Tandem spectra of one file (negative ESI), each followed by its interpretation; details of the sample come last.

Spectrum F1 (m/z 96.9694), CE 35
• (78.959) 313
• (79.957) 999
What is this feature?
Likely inorganic or metal-containing ion. The spectrum may be mixed. It comes off at 0.2 min.

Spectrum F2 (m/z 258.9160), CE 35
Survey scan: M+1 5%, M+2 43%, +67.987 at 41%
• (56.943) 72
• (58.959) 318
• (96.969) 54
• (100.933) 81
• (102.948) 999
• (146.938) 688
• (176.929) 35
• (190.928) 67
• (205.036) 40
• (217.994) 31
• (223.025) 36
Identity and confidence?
Likely inorganic or metal-containing ion. It comes off at 0.2 min.

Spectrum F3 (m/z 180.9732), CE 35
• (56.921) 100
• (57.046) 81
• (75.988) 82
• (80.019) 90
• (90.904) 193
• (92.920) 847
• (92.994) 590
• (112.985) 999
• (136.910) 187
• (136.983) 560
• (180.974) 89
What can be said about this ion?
[M-H+HCOONa]- of C2HF3O2, probably Trifluoroacetic acid, O=C(O)C(F)(F)F. This ion alone may not settle the call. The spectrum may be mixed. It comes off at 0.2 min.
Assigned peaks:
- 180.974: precursor
- 136.983: C2HF3NaO2-
- 112.985: C2F3O2-

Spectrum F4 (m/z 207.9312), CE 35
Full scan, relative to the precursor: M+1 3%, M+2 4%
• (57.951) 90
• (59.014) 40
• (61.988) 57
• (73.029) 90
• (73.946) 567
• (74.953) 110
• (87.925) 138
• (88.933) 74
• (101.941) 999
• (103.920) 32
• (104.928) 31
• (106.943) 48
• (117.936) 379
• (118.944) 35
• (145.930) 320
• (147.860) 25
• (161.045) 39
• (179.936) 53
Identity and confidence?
Likely inorganic or metal-containing ion. It comes off at 0.2 min.

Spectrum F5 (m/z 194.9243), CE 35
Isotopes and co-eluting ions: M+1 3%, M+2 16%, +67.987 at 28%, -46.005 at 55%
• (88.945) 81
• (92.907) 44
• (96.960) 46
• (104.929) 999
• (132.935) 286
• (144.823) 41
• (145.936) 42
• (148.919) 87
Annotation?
Likely inorganic or metal-containing ion. It comes off at 0.2 min.

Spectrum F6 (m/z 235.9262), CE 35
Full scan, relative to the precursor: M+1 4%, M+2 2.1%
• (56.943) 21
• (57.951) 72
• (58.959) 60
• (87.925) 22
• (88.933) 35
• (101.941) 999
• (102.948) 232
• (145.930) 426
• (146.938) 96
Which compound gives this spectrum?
Likely inorganic or metal-containing ion. It comes off at 0.2 min.

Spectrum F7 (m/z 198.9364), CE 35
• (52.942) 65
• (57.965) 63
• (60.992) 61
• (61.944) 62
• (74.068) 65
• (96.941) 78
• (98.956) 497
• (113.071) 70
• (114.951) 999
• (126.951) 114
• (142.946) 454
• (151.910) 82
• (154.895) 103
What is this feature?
Likely inorganic or metal-containing ion. It comes off at 0.2 min.

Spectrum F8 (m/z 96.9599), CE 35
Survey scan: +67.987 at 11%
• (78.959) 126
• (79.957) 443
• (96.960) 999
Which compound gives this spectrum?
Likely inorganic or metal-containing ion. It comes off at 0.2 min.

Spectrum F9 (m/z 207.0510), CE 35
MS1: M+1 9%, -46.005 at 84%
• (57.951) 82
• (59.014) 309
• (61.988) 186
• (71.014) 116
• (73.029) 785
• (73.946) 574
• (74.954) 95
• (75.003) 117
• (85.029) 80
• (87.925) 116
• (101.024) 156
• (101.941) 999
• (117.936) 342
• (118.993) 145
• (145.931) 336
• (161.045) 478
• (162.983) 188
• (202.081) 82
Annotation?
Composition C7H11O7-; not identified further. Much of the strong signal is not assigned to this ion. It comes off at 0.2 min.

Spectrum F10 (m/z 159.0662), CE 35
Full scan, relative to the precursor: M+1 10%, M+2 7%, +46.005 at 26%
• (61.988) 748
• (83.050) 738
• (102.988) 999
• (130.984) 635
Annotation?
Composition C7H11O4-; not identified further. This scan alone may not settle the call. Much of the strong signal is not assigned to this ion. It comes off at 0.2 min.

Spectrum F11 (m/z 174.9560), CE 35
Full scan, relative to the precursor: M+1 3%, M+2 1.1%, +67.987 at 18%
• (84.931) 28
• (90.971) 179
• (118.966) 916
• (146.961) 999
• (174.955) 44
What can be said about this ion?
Likely calcium adduct ion: CaC3H3O6-. It comes off at 0.2 min.

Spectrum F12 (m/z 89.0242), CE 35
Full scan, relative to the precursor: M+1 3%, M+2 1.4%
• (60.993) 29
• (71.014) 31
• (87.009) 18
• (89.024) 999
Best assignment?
[M-H]- of C3H6O3, probably Lactic acid, CC(O)C(=O)O. It comes off at 0.2 min.
Candidates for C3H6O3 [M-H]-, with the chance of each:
- Lactic acid, CC(O)C(=O)O (87%)
- Dihydroxyacetone, O=C(CO)CO (6%)
- other (7%)
Assigned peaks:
- 89.024: precursor
- 71.014: C3H3O2-
- 60.993: CHO3-

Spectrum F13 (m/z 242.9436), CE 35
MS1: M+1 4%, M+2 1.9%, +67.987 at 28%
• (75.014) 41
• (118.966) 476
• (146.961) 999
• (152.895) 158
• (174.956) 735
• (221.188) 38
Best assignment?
Likely inorganic or metal-containing ion. This scan alone may not settle the call. It comes off at 0.2 min.

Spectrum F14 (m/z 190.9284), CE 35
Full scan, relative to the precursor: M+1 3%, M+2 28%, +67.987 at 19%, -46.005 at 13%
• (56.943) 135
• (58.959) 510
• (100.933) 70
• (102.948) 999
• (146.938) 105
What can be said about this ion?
Likely inorganic or metal-containing ion. It comes off at 0.2 min.

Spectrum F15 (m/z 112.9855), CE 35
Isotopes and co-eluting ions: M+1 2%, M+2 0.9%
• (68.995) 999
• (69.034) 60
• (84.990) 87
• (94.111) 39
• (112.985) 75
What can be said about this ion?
[M-H]- of C2HF3O2, probably Trifluoroacetic acid, O=C(O)C(F)(F)F. It comes off at 0.2 min.
Candidates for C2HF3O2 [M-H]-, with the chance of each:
- Trifluoroacetic acid, O=C(O)C(F)(F)F (81%)
- other (19%)
Assigned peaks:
- 112.985: precursor
- 84.990: CF3O-
- 68.995: CF3-

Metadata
Species: Homo sapiens
Acquired on: Thermo Fusion Tribrid Orbitrap
Clinical group: ulcerative colitis
Material: colon biopsy
Treatment: after FMT-AID
This injection: chromatography: Reversed phase; ACQUITY UPLC CSH C18 (100 x 1 mm, 1.7 um); factor: Post-FMT; sample source: Biopsy
Title: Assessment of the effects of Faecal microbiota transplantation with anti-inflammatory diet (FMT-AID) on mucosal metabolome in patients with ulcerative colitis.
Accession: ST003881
